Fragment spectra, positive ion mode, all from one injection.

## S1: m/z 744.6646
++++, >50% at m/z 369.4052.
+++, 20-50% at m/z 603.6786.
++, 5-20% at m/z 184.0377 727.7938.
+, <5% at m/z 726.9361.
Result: The ion is C51H86NO2+. A better scan would help confirm this. Much of the strong signal is not assigned to this ion. Retention time: 4392 s.

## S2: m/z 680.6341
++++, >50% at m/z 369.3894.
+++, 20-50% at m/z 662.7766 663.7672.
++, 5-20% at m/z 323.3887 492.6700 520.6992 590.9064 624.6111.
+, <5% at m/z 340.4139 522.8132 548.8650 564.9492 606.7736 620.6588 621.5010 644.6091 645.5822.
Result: Reads as inorganic or metal-containing ion. Retention time: 4393 s.

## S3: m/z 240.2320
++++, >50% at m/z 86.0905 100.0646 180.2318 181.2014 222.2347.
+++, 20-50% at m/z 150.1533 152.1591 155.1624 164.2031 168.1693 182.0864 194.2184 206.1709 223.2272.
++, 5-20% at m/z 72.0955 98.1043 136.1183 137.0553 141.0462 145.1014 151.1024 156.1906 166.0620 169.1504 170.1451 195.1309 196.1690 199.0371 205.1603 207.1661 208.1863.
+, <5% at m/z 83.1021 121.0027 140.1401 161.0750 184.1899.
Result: Tentative composition C15H30NO+. Much of the strong signal is not assigned to this ion. Retention time: 4396 s.

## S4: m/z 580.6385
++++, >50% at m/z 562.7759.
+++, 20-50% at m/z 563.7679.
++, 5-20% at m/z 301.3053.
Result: Tentative composition C39H82NO+. Retention time: 4401 s.

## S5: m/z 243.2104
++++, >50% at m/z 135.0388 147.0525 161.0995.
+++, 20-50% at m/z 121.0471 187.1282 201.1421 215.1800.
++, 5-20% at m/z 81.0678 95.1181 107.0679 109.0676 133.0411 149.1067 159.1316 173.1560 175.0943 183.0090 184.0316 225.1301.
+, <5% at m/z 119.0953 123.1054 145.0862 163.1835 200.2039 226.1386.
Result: The ion is C18H27+. A better scan would help confirm this. Much of the strong signal is not assigned to this ion. Retention time: 4409 s.

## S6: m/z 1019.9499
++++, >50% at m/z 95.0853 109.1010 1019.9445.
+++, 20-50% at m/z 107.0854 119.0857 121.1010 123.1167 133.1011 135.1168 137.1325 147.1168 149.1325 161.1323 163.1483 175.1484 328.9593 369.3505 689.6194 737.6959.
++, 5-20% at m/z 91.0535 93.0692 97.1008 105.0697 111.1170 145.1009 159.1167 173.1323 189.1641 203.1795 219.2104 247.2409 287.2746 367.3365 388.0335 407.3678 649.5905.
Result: Fragments with one fitting formula: 173.1323 C13H17+, 163.1483 C12H19+, 161.1323 C12H17+, 159.1167 C12H15+, 149.1325 C11H17+, 147.1168 C11H15+, 145.1009 C11H13+, 137.1325 C10H17+, 135.1168 C10H15+, 133.1011 C10H13+, 123.1167 C9H15+, 121.1010 C9H13+, 119.0857 C9H11+, 111.1170 C8H15+, 109.1010 C8H13+, 107.0854 C8H11+, 105.0697 C8H9+, 97.1008 C7H13+, 95.0853 C7H11+, 93.0692 C7H9+, 91.0535 C7H7+. Possible markers: 91.0535 (benzyl or tropylium). Retention time: 4409 s.

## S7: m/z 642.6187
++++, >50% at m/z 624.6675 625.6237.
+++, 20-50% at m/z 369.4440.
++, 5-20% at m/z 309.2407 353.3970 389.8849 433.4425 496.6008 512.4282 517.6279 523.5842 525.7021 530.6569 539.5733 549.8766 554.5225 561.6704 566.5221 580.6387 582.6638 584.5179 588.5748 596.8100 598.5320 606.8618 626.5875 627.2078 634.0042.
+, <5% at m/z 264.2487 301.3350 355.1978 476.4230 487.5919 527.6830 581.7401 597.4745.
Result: Tentative composition C43H80NO2+. Retention time: 4412 s.

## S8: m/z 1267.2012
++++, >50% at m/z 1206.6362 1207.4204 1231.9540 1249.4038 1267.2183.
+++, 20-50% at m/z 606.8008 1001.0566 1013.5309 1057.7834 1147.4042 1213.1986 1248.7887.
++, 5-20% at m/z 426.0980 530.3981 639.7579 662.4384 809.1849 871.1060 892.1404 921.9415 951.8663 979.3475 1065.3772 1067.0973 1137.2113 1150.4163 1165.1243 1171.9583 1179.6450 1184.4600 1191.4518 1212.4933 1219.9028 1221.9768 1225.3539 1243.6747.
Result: Tentative composition C86H156NO4+. Another ion of the same compound would help confirm this. Much of the strong signal is not assigned to this ion. Retention time: 4414 s.

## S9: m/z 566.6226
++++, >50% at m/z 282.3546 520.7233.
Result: The ion is C38H80NO+. A better scan would help confirm this. Retention time: 4416 s.

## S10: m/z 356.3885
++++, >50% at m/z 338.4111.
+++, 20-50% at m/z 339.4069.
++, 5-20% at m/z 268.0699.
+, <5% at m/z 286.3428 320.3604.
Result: Tentative composition C23H50NO+. A better scan would help confirm this. Much of the strong signal is not assigned to this ion. Retention time: 4417 s.

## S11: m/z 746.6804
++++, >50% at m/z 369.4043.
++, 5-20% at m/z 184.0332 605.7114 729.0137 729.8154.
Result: Tentative composition C51H88NO2+. A better scan would help confirm this. Much of the strong signal is not assigned to this ion. Retention time: 4425 s.

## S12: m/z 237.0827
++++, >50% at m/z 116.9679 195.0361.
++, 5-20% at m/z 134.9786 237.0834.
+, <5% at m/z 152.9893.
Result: Reads as calcium adduct ion (CaC8H21O3S+). Retention time: 4425 s.

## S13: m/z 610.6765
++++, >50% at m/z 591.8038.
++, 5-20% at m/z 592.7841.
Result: Reads as inorganic or metal-containing ion. A better scan would help confirm this. Retention time: 4429 s.

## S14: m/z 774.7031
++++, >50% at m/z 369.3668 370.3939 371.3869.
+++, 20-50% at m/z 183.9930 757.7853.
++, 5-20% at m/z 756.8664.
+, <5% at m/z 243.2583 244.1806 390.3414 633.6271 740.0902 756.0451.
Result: Tentative composition C53H90NO2+. What was isolated is the M+2 isotope of that ion. Retention time: 4431 s.

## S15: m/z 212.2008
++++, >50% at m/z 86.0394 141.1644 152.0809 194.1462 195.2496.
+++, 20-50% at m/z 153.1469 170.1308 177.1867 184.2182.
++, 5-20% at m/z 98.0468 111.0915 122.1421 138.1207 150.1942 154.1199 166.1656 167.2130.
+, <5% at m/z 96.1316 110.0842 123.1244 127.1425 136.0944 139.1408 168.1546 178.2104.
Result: Tentative composition C13H26NO+. Much of the strong signal is not assigned to this ion. Retention time: 4432 s.

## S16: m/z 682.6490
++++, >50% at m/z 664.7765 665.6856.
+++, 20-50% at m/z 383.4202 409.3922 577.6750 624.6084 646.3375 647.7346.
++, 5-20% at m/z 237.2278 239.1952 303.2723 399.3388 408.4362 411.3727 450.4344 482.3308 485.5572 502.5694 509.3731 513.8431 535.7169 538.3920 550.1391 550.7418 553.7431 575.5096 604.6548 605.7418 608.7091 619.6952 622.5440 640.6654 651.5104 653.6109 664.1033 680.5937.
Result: Tentative composition C46H84NO2+. A better scan would help confirm this. Retention time: 4439 s.

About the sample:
Species: Homo sapiens
MS platform: LTQ Orbitrap Velos
Material: primary lung fibroblasts
Time: 48 h
Method: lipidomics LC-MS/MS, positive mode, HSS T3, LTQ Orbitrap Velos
Treatment: mock infection (no virus)
Title: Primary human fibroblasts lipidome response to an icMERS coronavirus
